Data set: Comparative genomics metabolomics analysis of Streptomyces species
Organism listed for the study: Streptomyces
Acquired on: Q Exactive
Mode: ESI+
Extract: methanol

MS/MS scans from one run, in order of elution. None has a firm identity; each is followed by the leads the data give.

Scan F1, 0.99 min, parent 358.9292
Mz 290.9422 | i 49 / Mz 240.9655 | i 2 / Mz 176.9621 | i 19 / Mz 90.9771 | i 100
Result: Reads as inorganic or metal-containing ion. (p = 0.80)

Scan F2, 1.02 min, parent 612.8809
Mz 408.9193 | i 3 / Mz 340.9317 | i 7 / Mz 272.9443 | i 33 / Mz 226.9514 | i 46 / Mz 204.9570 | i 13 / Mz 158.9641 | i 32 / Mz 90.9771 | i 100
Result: Reads as inorganic or metal-containing ion. (p = 0.80)

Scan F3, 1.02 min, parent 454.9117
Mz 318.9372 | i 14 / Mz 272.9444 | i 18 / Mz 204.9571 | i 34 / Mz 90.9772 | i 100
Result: Reads as inorganic or metal-containing ion. (p = 0.80)

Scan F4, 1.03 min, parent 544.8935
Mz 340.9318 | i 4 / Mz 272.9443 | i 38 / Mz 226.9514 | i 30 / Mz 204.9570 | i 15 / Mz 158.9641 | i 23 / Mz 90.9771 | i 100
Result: Reads as inorganic or metal-containing ion. (p = 0.80)

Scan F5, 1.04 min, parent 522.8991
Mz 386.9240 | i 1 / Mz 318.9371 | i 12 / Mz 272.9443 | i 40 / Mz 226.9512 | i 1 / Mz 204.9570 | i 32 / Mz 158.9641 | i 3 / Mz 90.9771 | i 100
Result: Reads as inorganic or metal-containing ion. (p = 0.80)

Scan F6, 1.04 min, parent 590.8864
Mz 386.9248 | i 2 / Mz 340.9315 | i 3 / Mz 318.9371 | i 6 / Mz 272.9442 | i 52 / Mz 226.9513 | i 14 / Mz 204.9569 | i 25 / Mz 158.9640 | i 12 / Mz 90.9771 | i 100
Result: Reads as inorganic or metal-containing ion. (p = 0.80)

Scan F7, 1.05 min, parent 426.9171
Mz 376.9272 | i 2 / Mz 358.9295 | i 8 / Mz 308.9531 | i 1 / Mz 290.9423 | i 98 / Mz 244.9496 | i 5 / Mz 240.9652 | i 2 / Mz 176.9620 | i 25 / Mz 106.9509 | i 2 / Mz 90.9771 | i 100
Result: Reads as inorganic or metal-containing ion. (p = 0.80)

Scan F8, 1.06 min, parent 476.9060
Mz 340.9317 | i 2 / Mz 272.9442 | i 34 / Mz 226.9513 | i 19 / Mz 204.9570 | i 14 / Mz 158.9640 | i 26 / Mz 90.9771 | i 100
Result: Reads as inorganic or metal-containing ion. (p = 0.80)

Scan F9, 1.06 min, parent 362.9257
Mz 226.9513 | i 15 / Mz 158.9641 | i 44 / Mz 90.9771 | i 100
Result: Likely salt cluster ion: C5H5O10Na6+. (p = 0.94)

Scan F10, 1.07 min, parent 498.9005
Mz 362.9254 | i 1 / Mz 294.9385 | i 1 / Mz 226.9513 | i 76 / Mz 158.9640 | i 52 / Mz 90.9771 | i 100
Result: Likely salt cluster ion: C7H3O10F6Na6+. (p = 0.96)

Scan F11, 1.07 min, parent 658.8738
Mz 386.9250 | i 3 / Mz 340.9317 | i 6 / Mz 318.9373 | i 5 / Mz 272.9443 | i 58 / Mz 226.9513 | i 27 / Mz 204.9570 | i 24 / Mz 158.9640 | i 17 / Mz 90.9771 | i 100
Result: Reads as inorganic or metal-containing ion. (p = 0.80)

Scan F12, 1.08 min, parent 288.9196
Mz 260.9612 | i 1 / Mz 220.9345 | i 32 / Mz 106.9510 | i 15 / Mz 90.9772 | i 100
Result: Reads as inorganic or metal-containing ion. (p = 0.80)

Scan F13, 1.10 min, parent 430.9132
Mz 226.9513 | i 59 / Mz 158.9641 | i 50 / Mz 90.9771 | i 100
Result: Likely salt cluster ion: C6H6O12Na7+. (p = 0.84)

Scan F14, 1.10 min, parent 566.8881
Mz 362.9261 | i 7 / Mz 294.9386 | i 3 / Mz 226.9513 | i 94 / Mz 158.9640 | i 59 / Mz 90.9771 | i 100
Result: Reads as inorganic or metal-containing ion. (p = 0.80)

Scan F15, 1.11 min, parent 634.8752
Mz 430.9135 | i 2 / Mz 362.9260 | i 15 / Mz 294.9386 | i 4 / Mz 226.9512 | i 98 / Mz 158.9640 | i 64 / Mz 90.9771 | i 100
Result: Reads as inorganic or metal-containing ion. (p = 0.80)

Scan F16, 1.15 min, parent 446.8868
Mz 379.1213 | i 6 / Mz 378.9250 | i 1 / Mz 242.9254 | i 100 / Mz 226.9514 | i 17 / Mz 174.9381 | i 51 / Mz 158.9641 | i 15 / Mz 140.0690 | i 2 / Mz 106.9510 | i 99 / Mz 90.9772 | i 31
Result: Reads as inorganic or metal-containing ion. (p = 0.80)

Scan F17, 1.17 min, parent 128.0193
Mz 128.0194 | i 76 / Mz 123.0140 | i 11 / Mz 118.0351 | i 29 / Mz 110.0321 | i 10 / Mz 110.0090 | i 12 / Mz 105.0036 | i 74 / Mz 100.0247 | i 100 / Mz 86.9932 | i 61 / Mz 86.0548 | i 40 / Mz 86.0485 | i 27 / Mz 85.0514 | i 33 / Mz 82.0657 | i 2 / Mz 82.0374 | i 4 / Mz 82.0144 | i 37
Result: Likely magnesium adduct ion: MgC3H6NO3+. (p = 0.73)

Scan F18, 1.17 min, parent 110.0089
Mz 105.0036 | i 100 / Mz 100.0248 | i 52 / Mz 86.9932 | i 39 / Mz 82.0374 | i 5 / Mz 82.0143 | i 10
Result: Likely magnesium adduct ion: MgC3H4NO2+. (p = 0.96)

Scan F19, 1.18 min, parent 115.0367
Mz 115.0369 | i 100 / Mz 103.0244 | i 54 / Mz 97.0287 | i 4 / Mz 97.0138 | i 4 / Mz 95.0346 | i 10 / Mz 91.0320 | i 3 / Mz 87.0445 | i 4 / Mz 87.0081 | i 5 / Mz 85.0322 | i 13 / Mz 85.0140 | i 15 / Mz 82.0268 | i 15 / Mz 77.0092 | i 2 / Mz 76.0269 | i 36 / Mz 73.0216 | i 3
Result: Likely magnesium adduct ion: MgC5H8Na+. (p = 0.73)

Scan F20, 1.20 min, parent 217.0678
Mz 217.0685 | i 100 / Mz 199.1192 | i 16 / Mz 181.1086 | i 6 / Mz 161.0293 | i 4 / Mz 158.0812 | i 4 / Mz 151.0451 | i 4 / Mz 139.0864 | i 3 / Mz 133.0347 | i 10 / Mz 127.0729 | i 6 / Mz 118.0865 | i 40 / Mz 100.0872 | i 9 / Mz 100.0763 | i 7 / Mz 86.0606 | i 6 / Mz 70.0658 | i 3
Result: Ion formula probably C7H14NaO6+. This ion alone may not settle the call.

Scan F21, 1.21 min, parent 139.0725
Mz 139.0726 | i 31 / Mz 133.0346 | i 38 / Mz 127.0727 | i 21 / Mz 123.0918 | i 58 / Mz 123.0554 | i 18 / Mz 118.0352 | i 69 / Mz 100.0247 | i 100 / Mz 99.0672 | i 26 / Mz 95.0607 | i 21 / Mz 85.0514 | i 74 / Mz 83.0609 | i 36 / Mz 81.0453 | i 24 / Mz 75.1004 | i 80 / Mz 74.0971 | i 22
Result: Ion formula probably C4H7N6+. May be an in-source fragment. Much of the strong signal is not assigned to this ion.

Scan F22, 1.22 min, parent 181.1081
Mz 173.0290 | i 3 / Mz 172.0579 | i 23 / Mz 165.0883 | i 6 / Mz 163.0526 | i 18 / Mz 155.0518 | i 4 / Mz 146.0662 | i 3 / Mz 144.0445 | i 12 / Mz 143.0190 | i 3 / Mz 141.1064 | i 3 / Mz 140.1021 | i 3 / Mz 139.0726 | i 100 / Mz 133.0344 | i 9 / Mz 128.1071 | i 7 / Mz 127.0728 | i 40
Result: The ion is C8H13N4O+. A better scan would help confirm this.

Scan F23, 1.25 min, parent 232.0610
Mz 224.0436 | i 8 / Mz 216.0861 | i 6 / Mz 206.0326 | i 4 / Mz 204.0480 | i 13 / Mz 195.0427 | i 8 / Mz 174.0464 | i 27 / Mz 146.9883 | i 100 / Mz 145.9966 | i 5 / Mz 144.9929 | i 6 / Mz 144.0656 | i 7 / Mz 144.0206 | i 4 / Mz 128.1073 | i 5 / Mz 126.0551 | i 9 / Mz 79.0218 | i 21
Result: Tentatively 3[N-Morpholino]propane sulfonic acid, O=S(=O)(O)CCCN1CCOCC1 or a related isomer (C7H15NO4S, [M+Na]+). This ion alone may not settle the call. (p = 0.59).
Peak assignments: 79.0218: C2H7OS+ | 126.0551: C6H8NO2+ | 128.1073: C7H14NO+ | 144.0656: C6H10NO3+ | 144.9929: C3H6NaO3S+

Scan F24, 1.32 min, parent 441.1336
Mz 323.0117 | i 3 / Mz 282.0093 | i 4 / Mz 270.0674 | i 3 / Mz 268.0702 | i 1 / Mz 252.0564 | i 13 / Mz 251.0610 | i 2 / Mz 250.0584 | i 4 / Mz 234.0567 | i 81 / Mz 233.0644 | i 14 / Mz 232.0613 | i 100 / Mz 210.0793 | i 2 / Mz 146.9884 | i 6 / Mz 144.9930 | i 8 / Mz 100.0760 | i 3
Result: Ion formula probably C14H30N2NaO8S2+. (p = 0.86).
Peak assignments: 144.9930: C3H6NaO3S+

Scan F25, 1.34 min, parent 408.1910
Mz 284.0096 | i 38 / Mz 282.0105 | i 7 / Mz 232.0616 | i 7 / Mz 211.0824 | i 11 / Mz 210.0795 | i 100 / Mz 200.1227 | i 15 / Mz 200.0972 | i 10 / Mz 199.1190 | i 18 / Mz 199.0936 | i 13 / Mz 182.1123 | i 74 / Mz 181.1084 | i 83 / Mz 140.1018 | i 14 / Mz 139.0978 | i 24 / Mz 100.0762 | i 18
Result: Low-mass fragments fit 139.0978 C6H11N4+, 100.0762 C5H10NO+.

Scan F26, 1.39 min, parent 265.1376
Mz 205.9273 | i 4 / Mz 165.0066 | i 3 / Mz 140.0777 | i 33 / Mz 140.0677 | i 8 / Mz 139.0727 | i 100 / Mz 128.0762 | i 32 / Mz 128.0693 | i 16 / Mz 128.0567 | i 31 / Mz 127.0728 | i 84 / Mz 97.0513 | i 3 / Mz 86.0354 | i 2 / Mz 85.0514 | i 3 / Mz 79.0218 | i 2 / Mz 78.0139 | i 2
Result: Tentatively Nc1nc(N)nc(NCNc2nc(N)nc(N)n2)n1 (C7H12N12, [M+H]+). (p = 0.64).
Chance of each structure for C7H12N12 [M+H]+: Nc1nc(N)nc(NCNc2nc(N)nc(N)n2)n1 64% | not listed 36%

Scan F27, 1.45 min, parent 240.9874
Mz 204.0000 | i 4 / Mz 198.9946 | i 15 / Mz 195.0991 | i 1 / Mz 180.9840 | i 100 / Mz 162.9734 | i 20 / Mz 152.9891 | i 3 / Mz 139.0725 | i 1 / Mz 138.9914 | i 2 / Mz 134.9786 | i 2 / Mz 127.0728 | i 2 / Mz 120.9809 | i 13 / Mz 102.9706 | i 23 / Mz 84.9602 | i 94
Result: Reads as inorganic or metal-containing ion. (p = 0.80)

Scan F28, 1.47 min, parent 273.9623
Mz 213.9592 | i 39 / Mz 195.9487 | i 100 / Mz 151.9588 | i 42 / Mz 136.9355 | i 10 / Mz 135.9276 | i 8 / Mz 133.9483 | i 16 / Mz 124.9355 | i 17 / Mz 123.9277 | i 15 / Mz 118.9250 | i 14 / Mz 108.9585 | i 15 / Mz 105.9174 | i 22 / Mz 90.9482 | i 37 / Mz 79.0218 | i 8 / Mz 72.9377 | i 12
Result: Reads as inorganic or metal-containing ion. (p = 0.80)

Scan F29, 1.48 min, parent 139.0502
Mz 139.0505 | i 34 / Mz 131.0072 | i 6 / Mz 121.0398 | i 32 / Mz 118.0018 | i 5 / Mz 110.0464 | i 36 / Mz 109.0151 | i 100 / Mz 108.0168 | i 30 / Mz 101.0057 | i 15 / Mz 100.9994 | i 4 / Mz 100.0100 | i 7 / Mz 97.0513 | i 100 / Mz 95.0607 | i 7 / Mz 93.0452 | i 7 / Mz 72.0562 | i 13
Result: The ion is C6H7N2O2+.
